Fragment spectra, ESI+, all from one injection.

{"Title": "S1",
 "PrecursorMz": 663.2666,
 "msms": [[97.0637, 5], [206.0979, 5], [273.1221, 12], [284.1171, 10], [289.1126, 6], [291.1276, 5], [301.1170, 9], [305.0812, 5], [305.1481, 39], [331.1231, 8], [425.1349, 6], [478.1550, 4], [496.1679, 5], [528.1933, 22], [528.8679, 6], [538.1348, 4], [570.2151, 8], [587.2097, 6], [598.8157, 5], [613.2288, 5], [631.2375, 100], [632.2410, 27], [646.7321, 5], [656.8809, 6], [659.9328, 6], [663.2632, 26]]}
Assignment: Tentative formulas, best first: C37H40N2NaO8+, score 0.11.

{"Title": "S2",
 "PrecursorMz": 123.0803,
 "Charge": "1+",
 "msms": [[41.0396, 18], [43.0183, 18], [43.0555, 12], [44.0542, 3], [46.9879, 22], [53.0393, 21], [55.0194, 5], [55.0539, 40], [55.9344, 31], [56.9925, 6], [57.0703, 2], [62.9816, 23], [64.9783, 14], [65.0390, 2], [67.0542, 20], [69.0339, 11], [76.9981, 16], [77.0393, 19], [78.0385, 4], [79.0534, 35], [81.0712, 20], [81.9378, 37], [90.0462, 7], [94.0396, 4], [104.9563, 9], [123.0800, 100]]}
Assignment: Best ion formula, uncertain: C8H11O+. The call may need more than this one scan.

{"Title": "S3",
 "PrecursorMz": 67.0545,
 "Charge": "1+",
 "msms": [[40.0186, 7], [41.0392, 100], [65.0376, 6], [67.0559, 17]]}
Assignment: Best ion formula, uncertain: C5H7+. Estimated probability 0.89.

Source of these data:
Organism: Homo sapiens
Instrument: 6545 Q-TOF LC/MS
Study: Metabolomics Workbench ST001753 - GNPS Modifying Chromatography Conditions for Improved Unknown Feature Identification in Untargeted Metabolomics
